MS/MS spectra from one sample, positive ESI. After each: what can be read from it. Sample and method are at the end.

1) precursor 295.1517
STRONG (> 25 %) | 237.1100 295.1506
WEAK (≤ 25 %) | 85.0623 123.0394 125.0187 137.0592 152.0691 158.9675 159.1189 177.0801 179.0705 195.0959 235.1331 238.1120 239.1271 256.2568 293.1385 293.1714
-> Ion formula probably C14H24NaO5+. This scan alone may not settle the call. RT 777 s.

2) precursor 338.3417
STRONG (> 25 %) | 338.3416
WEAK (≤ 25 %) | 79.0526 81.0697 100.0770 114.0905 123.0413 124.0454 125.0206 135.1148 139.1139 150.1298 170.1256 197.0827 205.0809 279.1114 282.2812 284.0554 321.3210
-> Ion formula probably C22H44NO+. This scan alone may not settle the call. RT 777 s.

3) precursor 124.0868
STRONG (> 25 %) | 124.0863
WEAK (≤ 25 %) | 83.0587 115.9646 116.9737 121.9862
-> The ion is C6H10N3+. This scan alone may not settle the call. RT 778 s.

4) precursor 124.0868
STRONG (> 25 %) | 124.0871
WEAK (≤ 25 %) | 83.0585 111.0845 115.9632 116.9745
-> The ion is C6H10N3+. This scan alone may not settle the call. RT 779 s.

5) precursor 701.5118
STRONG (> 25 %) | 575.5021 [C37H67O4+ (C2H7O4P lost)] 576.5109 [C37H68O4+•] 635.4651 [C34H68O8P+ (C5H6 lost)] 636.4646
WEAK (≤ 25 %) | 81.0698 [C6H9+] 109.0998 155.0033 189.1649 251.1239 313.2754 573.4907 574.5044 577.5109 637.4530 699.3557 699.4194 699.5084 699.6006
-> [M+H]+ of C39H73O8P; probably 1-palmitoyl-2-linoleoyl-glycero-3-phosphoethanol, CCCCCC=CCC=CCCCCCCCC(=O)OC(COC(=O)CCCCCCCCCCCCCCC)COP(=O)(O)OCC or a near isomer. Confidence 0.75. RT 779 s.
Structure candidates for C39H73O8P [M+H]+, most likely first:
21% 1-palmitoyl-2-linoleoyl-glycero-3-phosphoethanol, CCCCCC=CCC=CCCCCCCCC(=O)OC(COC(=O)CCCCCCCCCCCCCCC)COP(=O)(O)OCC
12% CCCCCC=CCC=CCCCCCCCC(=O)OCC(COP(=O)(O)OCC)OC(=O)CCCCCCCCCCCCCCC
4% CCCCCCC=CCC=CCCCCCCCCCC(=O)OC(COC(=O)CCCCCCCCCCCC)COP(=O)(O)OCC
3% CCCCCC=CCC=CCCCCCCCCCC(=O)OC(COC(=O)CCCCCCCCCCCCC)COP(=O)(O)OCC
3% CCCCC=CCC=CCCCCCCCC(=O)OC(COC(=O)CCCCCCCCCCCCCCCC)COP(=O)(O)OCC
57% not listed

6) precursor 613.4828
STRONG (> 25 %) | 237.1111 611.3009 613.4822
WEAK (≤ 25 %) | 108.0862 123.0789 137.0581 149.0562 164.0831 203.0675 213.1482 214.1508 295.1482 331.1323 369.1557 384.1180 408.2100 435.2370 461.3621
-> Ion formula probably C39H65O5+. RT 780 s.

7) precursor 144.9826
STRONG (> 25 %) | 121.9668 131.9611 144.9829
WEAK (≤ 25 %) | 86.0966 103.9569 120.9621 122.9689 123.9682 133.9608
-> Reads as inorganic or metal-containing ion. Confidence 0.80. RT 780 s.

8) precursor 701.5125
STRONG (> 25 %) | 575.5043 [C37H67O4+ (C2H7O4P lost)] 576.4974
WEAK (≤ 25 %) | 123.1175 [C9H15+] 149.1314 161.1356 197.0766 263.2368 [C18H31O+] 337.2857 [C18H42O3P+] 573.4885 [C37H65O4+ (C2H9O4P lost)] 575.4509 577.5297 579.9812 635.4686 671.3934 672.3975 699.3569 699.4107 699.5818
-> [M+H]+ of C39H73O8P; probably 1-palmitoyl-2-linoleoyl-glycero-3-phosphoethanol, CCCCCC=CCC=CCCCCCCCC(=O)OC(COC(=O)CCCCCCCCCCCCCCC)COP(=O)(O)OCC or a near isomer. Likely class: Glycerophospholipids. Confidence 0.75. RT 781 s.
Structure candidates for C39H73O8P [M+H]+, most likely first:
22% 1-palmitoyl-2-linoleoyl-glycero-3-phosphoethanol, CCCCCC=CCC=CCCCCCCCC(=O)OC(COC(=O)CCCCCCCCCCCCCCC)COP(=O)(O)OCC
8% CCCCCC=CCC=CCCCCCCCC(=O)OCC(COP(=O)(O)OCC)OC(=O)CCCCCCCCCCCCCCC
4% CCCCCCCC=CCCCCCCCC(=O)OCC(COP(=O)(O)OCC)OC(=O)CCCCCCCC=CCCCCCCC
4% CCCCCC=CCC=CCCCCCCCCCCCC(=O)OC(COC(=O)CCCCCCCCCCC)COP(=O)(O)OCC
4% CCCCCCC=CCC=CCCCCCCCC(=O)OC(COC(=O)CCCCCCCCCCCCCC)COP(=O)(O)OCC
58% not listed

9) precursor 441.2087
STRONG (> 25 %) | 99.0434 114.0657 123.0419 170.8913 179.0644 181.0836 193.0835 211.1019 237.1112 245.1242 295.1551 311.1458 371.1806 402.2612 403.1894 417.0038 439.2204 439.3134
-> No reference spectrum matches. Formula: undetermined. Small ions: 114.0657 C4H8N3O+. RT 781 s.

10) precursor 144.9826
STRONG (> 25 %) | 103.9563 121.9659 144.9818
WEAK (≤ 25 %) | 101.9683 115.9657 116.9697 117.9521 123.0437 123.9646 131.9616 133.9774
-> Reads as inorganic or metal-containing ion. Confidence 0.80. RT 782 s.

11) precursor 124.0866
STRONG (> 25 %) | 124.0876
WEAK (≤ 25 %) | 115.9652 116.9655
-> Ion formula probably C6H10N3+. This scan alone may not settle the call. RT 783 s.

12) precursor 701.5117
STRONG (> 25 %) | 575.5022 [C37H67O4+ (C2H7O4P lost)] 576.5070
WEAK (≤ 25 %) | 171.1228 179.0689 183.0398 211.0958 [C11H15O4+] 226.9483 253.0989 [C13H18O3P+] 263.2363 [C18H31O+] 573.4840 574.4949 [C37H66O4+•] 577.5104 671.3751 697.6180 698.3066 699.3488 699.5074 699.5670
-> Ion C39H74O8P+, likely [M+H]+ of C39H73O8P; structure open. Confidence 0.83. RT 783 s.
Structure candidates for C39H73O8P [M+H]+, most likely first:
30% 1-palmitoyl-2-linoleoyl-glycero-3-phosphoethanol, CCCCCC=CCC=CCCCCCCCC(=O)OC(COC(=O)CCCCCCCCCCCCCCC)COP(=O)(O)OCC
7% CCCCCCCC=CCCCCCCCC(=O)OCC(COP(=O)(O)OCC)OC(=O)CCCCCCCC=CCCCCCCC
6% CCCC=CCC=CCCCCCCCC(=O)OC(COC(=O)CCCCCCCCCCCCCCCCC)COP(=O)(O)OCC
5% CCCC=CCCCCCCCC(=O)OCC(COP(=O)(O)OCC)OC(=O)CCCCCCCCCC=CCCCCCCCCC
3% CCCCC=CCCCCCCCC(=O)OCC(COP(=O)(O)OCC)OC(=O)CCCCCCCCCC=CCCCCCCCC
49% not listed

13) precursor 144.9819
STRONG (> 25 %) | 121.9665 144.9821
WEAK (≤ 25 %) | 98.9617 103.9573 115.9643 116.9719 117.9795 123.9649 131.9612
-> Reads as inorganic or metal-containing ion. Confidence 0.80. RT 784 s.

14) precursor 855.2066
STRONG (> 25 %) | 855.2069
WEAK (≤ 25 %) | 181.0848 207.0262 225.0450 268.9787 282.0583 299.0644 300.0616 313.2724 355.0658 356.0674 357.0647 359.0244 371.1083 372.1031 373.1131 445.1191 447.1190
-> Reads as siloxane background ion. This scan alone may not settle the call. Confidence 0.93. RT 784 s.

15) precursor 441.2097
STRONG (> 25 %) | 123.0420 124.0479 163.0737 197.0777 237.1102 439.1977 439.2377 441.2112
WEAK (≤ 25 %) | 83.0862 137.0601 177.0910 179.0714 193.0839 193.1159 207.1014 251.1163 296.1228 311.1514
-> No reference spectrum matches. Formula: undetermined. Small ions: 137.0601 C8H9O2+. RT 785 s.

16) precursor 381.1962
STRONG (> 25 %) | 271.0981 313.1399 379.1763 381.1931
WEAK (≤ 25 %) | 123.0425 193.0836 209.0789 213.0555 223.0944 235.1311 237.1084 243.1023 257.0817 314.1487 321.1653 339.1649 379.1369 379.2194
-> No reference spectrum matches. Formula: undetermined. RT 786 s.

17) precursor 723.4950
STRONG (> 25 %) | 148.9976 [C2H7NaO4P+] 595.4745 685.4278 723.4943 [C39H73NaO8P+ (precursor)]
WEAK (≤ 25 %) | 81.0668 83.0849 [C6H11+] 95.0862 [C7H11+] 109.0621 [C5H10NaO+] 121.1019 [C9H13+] 397.1768 467.2487 575.5052 [C37H67O4+ (C2H6NaO4P lost)] 597.4898 598.4859 601.5186 [C37H70NaO4+ (C2H3O4P lost)] 686.4554 721.3422 721.4814
-> Tentatively 1-palmitoyl-2-linoleoyl-glycero-3-phosphoethanol, CCCCCC=CCC=CCCCCCCCC(=O)OC(COC(=O)CCCCCCCCCCCCCCC)COP(=O)(O)OCC or a related isomer (C39H73O8P, [M+Na]+). This scan alone may not settle the call. Confidence 0.69. RT 788 s.
Structure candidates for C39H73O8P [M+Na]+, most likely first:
14% 1-palmitoyl-2-linoleoyl-glycero-3-phosphoethanol, CCCCCC=CCC=CCCCCCCCC(=O)OC(COC(=O)CCCCCCCCCCCCCCC)COP(=O)(O)OCC
5% CCCCCC=CCC=CCCCCCCCC(=O)OC(COC(=O)C(C)CCCCCCCCCCCCC)COP(=O)(O)OCC
4% CCCCC=CCC=CCCCCCCCC(=O)OC(COC(=O)CCCCCCCCCCCCCCCC)COP(=O)(O)OCC
3% CCCC=CCC=CCCCCCCCC(=O)OC(COC(=O)CCCCCCCCCCCCCCCCC)COP(=O)(O)OCC
74% not listed

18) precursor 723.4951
STRONG (> 25 %) | 148.9983 [C2H7NaO4P+] 595.4706 597.4889 685.4355 721.4818 723.4973 [C39H73NaO8P+ (precursor)]
WEAK (≤ 25 %) | 109.1016 [C8H13+] 183.0379 335.2495 467.2643 575.5021 576.5043 577.5148 [C35H70NaO4+ (C4H3O4P lost)] 596.4835 602.5287 686.4274 721.3688 721.5731
-> Tentatively 1-palmitoyl-2-linoleoyl-glycero-3-phosphoethanol, CCCCCC=CCC=CCCCCCCCC(=O)OC(COC(=O)CCCCCCCCCCCCCCC)COP(=O)(O)OCC or a related isomer (C39H73O8P, [M+Na]+). This scan alone may not settle the call. Confidence 0.69. RT 789 s.
Structure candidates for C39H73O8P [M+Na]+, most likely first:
14% 1-palmitoyl-2-linoleoyl-glycero-3-phosphoethanol, CCCCCC=CCC=CCCCCCCCC(=O)OC(COC(=O)CCCCCCCCCCCCCCC)COP(=O)(O)OCC
5% CCCCCC=CCC=CCCCCCCCC(=O)OC(COC(=O)C(C)CCCCCCCCCCCCC)COP(=O)(O)OCC
4% CCCCC=CCC=CCCCCCCCC(=O)OC(COC(=O)CCCCCCCCCCCCCCCC)COP(=O)(O)OCC
3% CCCC=CCC=CCCCCCCCC(=O)OC(COC(=O)CCCCCCCCCCCCCCCCC)COP(=O)(O)OCC
74% not listed

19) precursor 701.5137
STRONG (> 25 %) | 575.5034 [C37H67O4+ (C2H7O4P lost)] 576.5120 [C37H68O4+•]
WEAK (≤ 25 %) | 97.1002 123.0419 137.0557 183.0454 207.0925 237.1081 254.9675 299.0643 313.2746 [C19H37O3+] 337.2723 359.0317 531.3479 573.4780 574.4829 577.5180 644.5515
-> Tentatively 1-palmitoyl-2-linoleoyl-glycero-3-phosphoethanol, CCCCCC=CCC=CCCCCCCCC(=O)OC(COC(=O)CCCCCCCCCCCCCCC)COP(=O)(O)OCC or a related isomer (C39H73O8P, [M+H]+). This scan alone may not settle the call. Confidence 0.70. RT 790 s.
Structure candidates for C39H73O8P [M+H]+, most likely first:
11% 1-palmitoyl-2-linoleoyl-glycero-3-phosphoethanol, CCCCCC=CCC=CCCCCCCCC(=O)OC(COC(=O)CCCCCCCCCCCCCCC)COP(=O)(O)OCC
6% CCCCCC=CCC=CCCCCCCCC(=O)OCC(COP(=O)(O)OCC)OC(=O)CCCCCCCCCCCCCCC
4% CCCC=CCC=CCCCCCCCC(=O)OC(COC(=O)CCCCCCCCCCCCCCCCC)COP(=O)(O)OCC
4% CCCCC=CCC=CCCCCCCCC(=O)OC(COC(=O)CCCCCCCCCCCCCCCC)COP(=O)(O)OCC
4% CCCCCCCC=CCCCCCCCC(=O)OCC(COP(=O)(O)OCC)OC(=O)CCCCCCCC=CCCCCCCC
71% not listed

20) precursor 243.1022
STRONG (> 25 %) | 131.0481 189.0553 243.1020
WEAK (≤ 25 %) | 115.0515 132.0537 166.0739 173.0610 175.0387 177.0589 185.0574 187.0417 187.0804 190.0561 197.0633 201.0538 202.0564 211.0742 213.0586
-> The ion is C15H15O3+. RT 791 s.

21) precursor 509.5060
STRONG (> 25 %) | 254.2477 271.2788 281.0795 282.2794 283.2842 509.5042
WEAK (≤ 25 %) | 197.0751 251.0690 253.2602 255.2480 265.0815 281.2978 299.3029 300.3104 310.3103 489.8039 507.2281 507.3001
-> Ion formula probably C32H65N2O2+. This scan alone may not settle the call. RT 792 s.

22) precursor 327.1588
STRONG (> 25 %) | 327.1605 [C20H23O4+ (precursor)]
WEAK (≤ 25 %) | 137.0608 139.0341 183.0763 187.0734 213.0535 229.0491 [C13H9O4+ (C7H14 lost)] 239.0710 [C15H11O3+ (C5H12O lost)] 241.0493 [C14H9O4+ (C6H14 lost)] 245.0791 253.0887 255.0698 259.0966 [C15H15O4+ (C5H8 lost)] 271.0969 [C16H15O4+ (C4H8 lost)] 285.1127 [C17H17O4+ (C3H6 lost)] 297.1120 [C18H17O4+ (C2H6 lost)] 325.1246 325.1629
-> Ion C20H23O4+, likely [M+H]+ of C20H22O4; structure open. Confidence 0.75. RT 792 s.
Structure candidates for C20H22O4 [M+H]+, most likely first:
47% Dentatin, C=CC(C)(C)c1c2c(c(OC)c3ccc(=O)oc13)C=CC(C)(C)O2
5% Pulverochromenol, CC(C)=CCc1c2c(cc3c(=O)cc(CO)oc13)C=CC(C)(C)O2
3% C=CC(C)(C)c1c(OC)c2c(c3ccc(=O)oc13)OC(C)(C)C=C2
45% not listed

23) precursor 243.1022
STRONG (> 25 %) | 131.0491 [C9H7O+ (C6H8O2 lost)] 173.0602 [C11H9O2+ (C4H6O lost)] 189.0549 [C11H9O3+ (C4H6 lost)] 243.1012 [C15H15O3+ (precursor)]
WEAK (≤ 25 %) | 132.0529 133.9730 159.0831 161.0601 [C10H9O2+ (C5H6O lost)] 175.0354 177.0544 [C10H9O3+ (C5H6 lost)] 183.0781 187.0370 201.0563 202.0593 203.0676 213.0554 [C13H9O3+ (C2H6 lost)] 227.0778 236.1264
-> Ion C15H15O3+, likely [M+H]+ of C15H14O3; structure open. Confidence 0.73. RT 793 s.
Structure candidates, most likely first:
19% Auraptenol, C=C(C)C(O)Cc1c(OC)ccc2ccc(=O)oc12 as [M+H-H2O]+
7% Micromarin F, COc1ccc2ccc(=O)oc2c1CC=C(C)CO as [M+H-H2O]+
5% Meranzin, COc1ccc2ccc(=O)oc2c1CC(O)C(C)(C)O as [M+H-2H2O]+
69% not listed

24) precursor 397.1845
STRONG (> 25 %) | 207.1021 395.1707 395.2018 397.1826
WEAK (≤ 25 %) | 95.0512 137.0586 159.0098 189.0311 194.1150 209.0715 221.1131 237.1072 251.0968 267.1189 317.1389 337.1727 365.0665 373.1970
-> Ion formula probably C18H30NaO8+. This scan alone may not settle the call. RT 793 s.

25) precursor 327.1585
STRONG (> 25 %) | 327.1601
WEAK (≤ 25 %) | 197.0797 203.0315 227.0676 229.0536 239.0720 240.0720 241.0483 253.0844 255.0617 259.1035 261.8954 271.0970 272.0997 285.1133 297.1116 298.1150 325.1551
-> Ion formula probably C20H23O4+. This scan alone may not settle the call. RT 794 s.

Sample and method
Organism: Citrus sinensis
MS platform: maXis 4G
Preparation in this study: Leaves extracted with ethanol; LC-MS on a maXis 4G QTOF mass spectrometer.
Extract: ethanol
Method: maXis 4G LC-MS
Material: leaf
Project: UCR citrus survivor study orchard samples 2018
